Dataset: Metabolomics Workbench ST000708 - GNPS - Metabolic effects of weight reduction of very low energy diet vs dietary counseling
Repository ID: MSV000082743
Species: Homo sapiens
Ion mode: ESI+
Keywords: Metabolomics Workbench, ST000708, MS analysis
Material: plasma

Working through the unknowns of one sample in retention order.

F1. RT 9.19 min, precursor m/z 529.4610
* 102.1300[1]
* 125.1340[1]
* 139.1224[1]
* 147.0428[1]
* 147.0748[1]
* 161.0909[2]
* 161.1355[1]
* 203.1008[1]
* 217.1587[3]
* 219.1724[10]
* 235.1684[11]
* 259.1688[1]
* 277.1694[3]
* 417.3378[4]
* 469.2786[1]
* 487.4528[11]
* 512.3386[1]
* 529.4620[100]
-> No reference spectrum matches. No confident formula. Small ions: 161.0909 C6H13N2O3+, 139.1224 C8H15N2+.

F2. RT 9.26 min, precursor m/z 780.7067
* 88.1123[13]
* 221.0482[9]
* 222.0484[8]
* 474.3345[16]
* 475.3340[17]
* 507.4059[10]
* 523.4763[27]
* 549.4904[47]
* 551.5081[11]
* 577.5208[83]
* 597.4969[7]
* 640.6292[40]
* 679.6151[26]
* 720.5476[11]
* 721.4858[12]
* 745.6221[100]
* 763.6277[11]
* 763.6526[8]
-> Best ion formula, uncertain: C48H94NO6+. A better scan would help confirm this.

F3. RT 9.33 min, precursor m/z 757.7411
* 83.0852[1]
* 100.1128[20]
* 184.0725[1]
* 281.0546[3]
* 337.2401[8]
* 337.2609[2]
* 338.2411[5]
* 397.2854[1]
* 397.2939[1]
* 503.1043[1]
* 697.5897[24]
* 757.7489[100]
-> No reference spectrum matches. No confident formula. Small ions: 100.1128 C6H14N+, 83.0852 C6H11+.

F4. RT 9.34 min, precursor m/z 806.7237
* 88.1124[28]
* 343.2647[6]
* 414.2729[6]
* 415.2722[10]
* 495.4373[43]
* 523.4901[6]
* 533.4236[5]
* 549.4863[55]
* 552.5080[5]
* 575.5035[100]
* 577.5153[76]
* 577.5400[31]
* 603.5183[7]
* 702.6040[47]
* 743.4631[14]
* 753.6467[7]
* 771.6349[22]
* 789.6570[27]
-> Best ion formula, uncertain: C50H96NO6+. A better scan would help confirm this. Estimated probability 0.75.

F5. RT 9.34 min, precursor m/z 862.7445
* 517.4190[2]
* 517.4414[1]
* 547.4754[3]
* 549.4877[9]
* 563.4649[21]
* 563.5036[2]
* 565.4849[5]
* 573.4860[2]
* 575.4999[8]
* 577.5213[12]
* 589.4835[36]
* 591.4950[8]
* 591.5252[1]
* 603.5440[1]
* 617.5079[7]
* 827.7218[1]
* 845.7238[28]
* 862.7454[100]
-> Likely formula C53H96O7 ([M+NH4]+, ion C53H100NO7+). Class: Glycerolipids. Estimated probability 0.98.

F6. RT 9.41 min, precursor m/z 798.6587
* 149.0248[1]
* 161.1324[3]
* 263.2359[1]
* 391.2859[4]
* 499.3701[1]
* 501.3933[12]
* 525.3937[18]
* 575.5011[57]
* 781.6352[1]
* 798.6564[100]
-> Best ion formula, uncertain: C50H88NO6+.

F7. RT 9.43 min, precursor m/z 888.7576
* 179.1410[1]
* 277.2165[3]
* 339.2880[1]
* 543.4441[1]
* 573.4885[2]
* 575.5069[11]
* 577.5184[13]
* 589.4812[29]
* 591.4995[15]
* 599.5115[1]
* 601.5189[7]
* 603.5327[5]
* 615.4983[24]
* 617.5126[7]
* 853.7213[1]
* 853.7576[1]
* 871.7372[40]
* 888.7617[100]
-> Best ion formula, uncertain: C53H103NNaO7+. Another ion of the same compound would help confirm this. Estimated probability 0.71.

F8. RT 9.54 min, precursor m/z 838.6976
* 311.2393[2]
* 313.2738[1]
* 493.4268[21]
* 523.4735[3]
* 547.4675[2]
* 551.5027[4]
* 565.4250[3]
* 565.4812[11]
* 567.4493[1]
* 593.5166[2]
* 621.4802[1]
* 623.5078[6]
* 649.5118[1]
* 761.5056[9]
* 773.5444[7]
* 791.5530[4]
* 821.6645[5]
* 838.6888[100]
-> Best ion formula, uncertain: C53H92NO6+. A better scan would help confirm this. Estimated probability 0.72.

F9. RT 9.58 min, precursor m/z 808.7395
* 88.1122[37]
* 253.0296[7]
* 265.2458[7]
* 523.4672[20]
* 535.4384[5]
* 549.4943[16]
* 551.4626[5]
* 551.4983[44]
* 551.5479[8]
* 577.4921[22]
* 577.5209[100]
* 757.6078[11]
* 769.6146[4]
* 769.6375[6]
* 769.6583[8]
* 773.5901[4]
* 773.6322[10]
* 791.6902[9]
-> Composition C50H98NO6+; not identified further. A better scan would help confirm this. Estimated probability 0.93.

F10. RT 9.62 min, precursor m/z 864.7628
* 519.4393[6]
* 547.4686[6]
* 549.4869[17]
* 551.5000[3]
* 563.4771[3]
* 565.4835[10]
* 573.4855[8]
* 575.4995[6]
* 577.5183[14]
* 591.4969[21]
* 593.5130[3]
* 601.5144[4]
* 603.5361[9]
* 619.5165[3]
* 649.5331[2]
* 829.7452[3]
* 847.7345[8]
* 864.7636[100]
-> Best ion formula, uncertain: C53H102NO7+.

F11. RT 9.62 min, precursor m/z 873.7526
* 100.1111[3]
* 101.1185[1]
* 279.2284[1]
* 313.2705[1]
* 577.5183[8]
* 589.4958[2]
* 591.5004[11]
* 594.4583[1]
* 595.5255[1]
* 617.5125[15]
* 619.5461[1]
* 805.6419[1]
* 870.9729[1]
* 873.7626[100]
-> Best ion formula, uncertain: C55H101O7+. Another ion of the same compound would help confirm this. Estimated probability 0.77.

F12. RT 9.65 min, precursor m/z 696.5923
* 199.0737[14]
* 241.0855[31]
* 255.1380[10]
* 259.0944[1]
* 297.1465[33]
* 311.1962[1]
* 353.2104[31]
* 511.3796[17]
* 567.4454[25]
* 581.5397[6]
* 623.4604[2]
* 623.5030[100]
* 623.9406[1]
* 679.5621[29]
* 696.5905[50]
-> Best ion formula, uncertain: C45H78NO4+. Estimated probability 0.77.

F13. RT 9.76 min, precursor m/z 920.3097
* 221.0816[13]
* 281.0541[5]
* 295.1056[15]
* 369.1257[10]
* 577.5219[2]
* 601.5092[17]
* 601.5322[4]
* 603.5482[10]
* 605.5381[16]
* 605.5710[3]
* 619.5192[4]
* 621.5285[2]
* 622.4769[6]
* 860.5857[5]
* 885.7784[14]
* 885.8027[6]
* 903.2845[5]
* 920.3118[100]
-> Likely siloxane background ion. A better scan would help confirm this. Estimated probability 0.93.

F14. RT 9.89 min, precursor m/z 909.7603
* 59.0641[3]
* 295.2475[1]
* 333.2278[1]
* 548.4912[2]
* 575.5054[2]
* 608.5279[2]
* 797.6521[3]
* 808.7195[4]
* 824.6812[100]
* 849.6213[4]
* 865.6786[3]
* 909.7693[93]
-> Best ion formula, uncertain: C57H101N2O6+. Another ion of the same compound would help confirm this.

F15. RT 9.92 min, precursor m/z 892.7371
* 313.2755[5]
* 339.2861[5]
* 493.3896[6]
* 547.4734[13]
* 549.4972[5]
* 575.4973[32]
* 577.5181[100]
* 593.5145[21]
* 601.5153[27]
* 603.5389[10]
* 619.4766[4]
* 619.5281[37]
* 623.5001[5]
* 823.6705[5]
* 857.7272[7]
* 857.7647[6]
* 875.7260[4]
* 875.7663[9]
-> Likely formula C57H94O6 ([M+NH4]+, ion C57H98NO6+). A better scan would help confirm this. Estimated probability 0.91.

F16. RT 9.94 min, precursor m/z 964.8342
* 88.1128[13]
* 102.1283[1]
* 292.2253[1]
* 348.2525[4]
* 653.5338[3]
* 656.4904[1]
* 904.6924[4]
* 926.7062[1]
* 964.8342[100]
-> Best ion formula, uncertain: C62H110NO6+. Estimated probability 0.72.

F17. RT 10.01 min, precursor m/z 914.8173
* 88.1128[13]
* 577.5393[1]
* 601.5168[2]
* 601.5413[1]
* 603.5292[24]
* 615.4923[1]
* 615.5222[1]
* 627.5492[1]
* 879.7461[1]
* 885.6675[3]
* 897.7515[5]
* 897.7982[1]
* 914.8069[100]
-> Best ion formula, uncertain: C58H108NO6+. A better scan would help confirm this.

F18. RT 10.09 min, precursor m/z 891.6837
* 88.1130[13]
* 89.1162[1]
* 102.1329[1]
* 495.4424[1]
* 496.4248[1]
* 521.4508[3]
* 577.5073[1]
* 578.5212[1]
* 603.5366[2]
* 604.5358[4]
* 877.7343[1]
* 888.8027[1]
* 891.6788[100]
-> Best ion formula, uncertain: C55H96KO6+. Another ion of the same compound would help confirm this.

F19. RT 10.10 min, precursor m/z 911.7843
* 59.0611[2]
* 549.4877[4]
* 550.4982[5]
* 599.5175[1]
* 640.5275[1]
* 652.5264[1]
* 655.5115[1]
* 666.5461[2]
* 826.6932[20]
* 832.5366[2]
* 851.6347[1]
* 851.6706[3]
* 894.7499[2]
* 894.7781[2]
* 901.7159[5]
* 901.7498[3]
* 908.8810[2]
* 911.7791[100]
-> Best ion formula, uncertain: C57H103N2O6+. Another ion of the same compound would help confirm this. Estimated probability 0.81.

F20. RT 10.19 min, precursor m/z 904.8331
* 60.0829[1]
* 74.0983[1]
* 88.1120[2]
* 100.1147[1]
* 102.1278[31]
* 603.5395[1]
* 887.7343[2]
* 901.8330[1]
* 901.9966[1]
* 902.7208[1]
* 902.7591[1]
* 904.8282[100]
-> Best ion formula, uncertain: C57H110NO6+. A better scan would help confirm this. Estimated probability 0.70.

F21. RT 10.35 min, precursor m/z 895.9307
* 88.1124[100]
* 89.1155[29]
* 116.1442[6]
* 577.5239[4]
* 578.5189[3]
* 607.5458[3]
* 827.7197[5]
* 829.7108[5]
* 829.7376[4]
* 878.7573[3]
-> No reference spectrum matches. No confident formula. Small ions: 116.1442 C7H18N+, 88.1124 C5H14N+.

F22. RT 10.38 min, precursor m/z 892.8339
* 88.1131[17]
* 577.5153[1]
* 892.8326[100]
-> Best ion formula, uncertain: C56H110NO6+. A better scan would help confirm this.

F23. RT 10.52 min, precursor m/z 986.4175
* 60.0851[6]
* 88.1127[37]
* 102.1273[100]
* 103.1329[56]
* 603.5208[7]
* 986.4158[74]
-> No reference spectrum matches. No confident formula. Small ions: 102.1273 C6H16N+, 88.1127 C5H14N+.

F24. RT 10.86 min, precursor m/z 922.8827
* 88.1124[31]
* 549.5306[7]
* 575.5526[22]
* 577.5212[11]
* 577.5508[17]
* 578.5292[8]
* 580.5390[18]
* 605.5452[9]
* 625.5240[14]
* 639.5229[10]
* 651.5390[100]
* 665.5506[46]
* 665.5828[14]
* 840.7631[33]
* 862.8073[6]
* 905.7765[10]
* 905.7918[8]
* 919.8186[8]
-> Best ion formula, uncertain: C58H116NO6+.

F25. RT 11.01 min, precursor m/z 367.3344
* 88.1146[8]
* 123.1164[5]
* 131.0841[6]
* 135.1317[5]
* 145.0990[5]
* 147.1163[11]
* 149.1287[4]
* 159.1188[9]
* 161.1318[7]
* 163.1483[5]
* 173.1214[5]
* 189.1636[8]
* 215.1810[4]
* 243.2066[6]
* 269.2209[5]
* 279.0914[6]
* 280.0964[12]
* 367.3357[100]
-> Best ion formula, uncertain: C27H43+. A better scan would help confirm this.
